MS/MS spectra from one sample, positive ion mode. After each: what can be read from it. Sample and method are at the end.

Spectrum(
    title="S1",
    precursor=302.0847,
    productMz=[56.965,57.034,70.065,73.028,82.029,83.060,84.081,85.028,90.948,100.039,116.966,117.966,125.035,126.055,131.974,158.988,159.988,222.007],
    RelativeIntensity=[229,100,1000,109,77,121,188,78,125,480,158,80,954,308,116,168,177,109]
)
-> Ion C10H17NNaO8+, likely [M+Na]+ of C10H17NO8; structure open. This scan alone may not settle the call. Confidence 0.90. Collision energy 60.

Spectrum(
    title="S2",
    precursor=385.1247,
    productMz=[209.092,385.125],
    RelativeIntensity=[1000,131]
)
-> Precursor loses C6H8O6 to 209.092. Best ion formula, uncertain: C16H21N2O9+. This scan alone may not settle the call. Confidence 0.70. Collision energy 15.

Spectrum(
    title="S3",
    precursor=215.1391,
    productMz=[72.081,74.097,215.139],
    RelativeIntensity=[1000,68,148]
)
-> Best ion formula, uncertain: C10H19N2O3+. Confidence 0.54. Collision energy 20.

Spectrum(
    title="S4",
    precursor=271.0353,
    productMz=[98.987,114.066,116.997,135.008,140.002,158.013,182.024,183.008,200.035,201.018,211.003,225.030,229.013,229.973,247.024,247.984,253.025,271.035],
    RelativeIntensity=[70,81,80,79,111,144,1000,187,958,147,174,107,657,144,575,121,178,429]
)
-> Precursor loses H2O to 253.025, CH2O2 to 225.030. Fragments with one fitting formula: 114.066 C4H8N3O+. Collision energy 25.

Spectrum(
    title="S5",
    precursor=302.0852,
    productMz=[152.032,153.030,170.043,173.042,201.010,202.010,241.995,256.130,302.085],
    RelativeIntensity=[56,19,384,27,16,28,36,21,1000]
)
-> Precursor loses C5H8O4 to 170.043. Ion C10H17NNaO8+, likely [M+Na]+ of C10H17NO8; structure open. This scan alone may not settle the call. Confidence 0.90. Collision energy 15.

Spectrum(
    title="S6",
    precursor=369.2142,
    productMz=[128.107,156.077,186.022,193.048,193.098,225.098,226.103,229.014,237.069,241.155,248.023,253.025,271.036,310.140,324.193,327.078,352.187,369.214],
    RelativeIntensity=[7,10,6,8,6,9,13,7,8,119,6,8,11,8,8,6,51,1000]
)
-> Precursor loses NH3 to 352.187. Fragments with one fitting formula: 156.077 C6H10N3O2+, 128.107 C7H14NO+. Formula candidates: C17H29N4O5+, score 0.82. Top candidate: [M+H]+ of C17H28N4O5. Collision energy 25.

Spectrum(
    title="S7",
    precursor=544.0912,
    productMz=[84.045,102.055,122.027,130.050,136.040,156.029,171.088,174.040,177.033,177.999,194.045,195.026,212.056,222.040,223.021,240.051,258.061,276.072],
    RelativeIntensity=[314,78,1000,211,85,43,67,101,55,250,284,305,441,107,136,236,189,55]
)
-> Fragments with one fitting formula: 174.040 C6H8NO5+, 171.088 C6H11N4O2+, 130.050 C5H8NO3+, 102.055 C4H8NO2+, 84.045 C4H6NO+. Collision energy 40.

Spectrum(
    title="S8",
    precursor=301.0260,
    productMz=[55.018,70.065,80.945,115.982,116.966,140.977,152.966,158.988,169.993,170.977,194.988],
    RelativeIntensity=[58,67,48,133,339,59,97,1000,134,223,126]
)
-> Fragments with one fitting formula: 70.065 C4H8N+, 55.018 C3H3O+. Collision energy 60.

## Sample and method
Organism listed for the study: Homo sapiens
Project: Recurrent unidentified spectra of human urine (consensus spectra)
